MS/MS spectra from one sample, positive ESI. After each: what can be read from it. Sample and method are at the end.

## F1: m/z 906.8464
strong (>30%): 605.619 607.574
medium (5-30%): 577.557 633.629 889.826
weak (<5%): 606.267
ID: Ion C57H112NO6+, likely [M+NH4]+ of C57H108O6; structure open. Class: Glycerolipids. A better scan would help confirm this. Retention time: 1779 s.
Peak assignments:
  577.557: C38H73O3+
  605.619: C41H81O2+

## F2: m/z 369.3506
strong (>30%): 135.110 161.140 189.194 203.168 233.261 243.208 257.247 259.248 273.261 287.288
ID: Ion formula C27H45+; adduct and structure open. A better scan would help confirm this. Much of the strong signal is not assigned to this ion. Retention time: 1796 s.

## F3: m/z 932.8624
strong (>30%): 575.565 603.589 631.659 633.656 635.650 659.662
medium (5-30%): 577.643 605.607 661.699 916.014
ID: Ion formula probably C59H114NO6+. Retention time: 1780 s.

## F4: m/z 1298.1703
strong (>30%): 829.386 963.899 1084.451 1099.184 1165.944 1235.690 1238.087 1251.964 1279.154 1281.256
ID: Ion formula probably C90H153O4+. This ion alone may not settle the call. Retention time: 1769 s.

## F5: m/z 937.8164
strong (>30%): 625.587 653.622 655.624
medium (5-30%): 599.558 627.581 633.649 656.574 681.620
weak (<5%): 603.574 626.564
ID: Ion C59H110NaO6+, likely [M+Na]+ of C59H110O6; structure open. A better scan would help confirm this. Retention time: 1772 s.
Peak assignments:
  599.558: C37H75O5+
  655.624: C41H83O5+
  681.620: C46H81O3+

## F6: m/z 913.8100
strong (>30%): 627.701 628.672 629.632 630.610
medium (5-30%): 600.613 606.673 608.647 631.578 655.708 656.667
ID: Ion formula probably C57H108NaO6+. What was isolated is the M+2 isotope of that ion. Retention time: 1775 s.

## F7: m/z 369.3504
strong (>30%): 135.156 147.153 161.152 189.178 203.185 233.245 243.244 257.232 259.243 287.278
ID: Ion formula probably C27H45+. A better scan would help confirm this. Much of the strong signal is not assigned to this ion. Retention time: 1786 s.

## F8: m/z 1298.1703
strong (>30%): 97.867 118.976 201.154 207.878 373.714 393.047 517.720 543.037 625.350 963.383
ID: Ion formula C90H153O4+; adduct and structure open. This ion alone may not settle the call. Retention time: 1769 s.

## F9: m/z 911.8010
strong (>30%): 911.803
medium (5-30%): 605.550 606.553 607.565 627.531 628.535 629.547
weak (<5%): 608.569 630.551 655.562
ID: Ion C57H108NaO6+, likely [M+Na]+ of C57H108O6; structure open. Retention time: 1770 s.
Peak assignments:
  627.531: C39H72NaO4+
  655.562: C41H76NaO4+
  911.803: C57H108NaO6+ precursor

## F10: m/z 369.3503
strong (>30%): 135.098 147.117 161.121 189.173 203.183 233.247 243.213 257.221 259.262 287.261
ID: Ion formula probably C27H45+. A better scan would help confirm this. Much of the strong signal is not assigned to this ion. Retention time: 1776 s.

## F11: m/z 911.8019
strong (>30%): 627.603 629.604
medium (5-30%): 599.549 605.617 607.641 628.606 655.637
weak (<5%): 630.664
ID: Ion C57H108NaO6+, likely [M+Na]+ of C57H108O6; structure open. A better scan would help confirm this. Retention time: 1780 s.
Peak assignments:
  607.641: C41H83O2+
  627.603: C41H80NaO2+
  629.604: C39H81O5+

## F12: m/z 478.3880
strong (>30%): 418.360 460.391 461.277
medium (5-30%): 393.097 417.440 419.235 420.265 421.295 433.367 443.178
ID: Ion formula probably C29H52NO4+. A better scan would help confirm this. Retention time: 1788 s.

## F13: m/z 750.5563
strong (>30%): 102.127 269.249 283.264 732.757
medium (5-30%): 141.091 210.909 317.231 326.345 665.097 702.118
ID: Low-mass fragments fit 141.091 C8H13O2+, 102.127 C6H16N+. Retention time: 1791 s.

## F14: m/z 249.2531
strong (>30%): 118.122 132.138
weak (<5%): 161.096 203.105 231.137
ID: Low-mass fragments fit 132.138 C7H18NO+, 118.122 C6H16NO+. Retention time: 1798 s.

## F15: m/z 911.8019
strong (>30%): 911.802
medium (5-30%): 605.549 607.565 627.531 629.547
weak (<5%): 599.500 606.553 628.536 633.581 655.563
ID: Ion C57H108NaO6+, likely [M+Na]+ of C57H108O6; structure open. Class: Glycerolipids. Retention time: 1780 s.
Peak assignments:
  599.500: C37H68NaO4+
  627.531: C39H72NaO4+
  655.563: C41H76NaO4+
  911.802: C57H108NaO6+ precursor

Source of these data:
MS platform: LTQ Velos ETD
Run type: pooled QC
Method: LC-MS/MS lipidomics, positive mode
Data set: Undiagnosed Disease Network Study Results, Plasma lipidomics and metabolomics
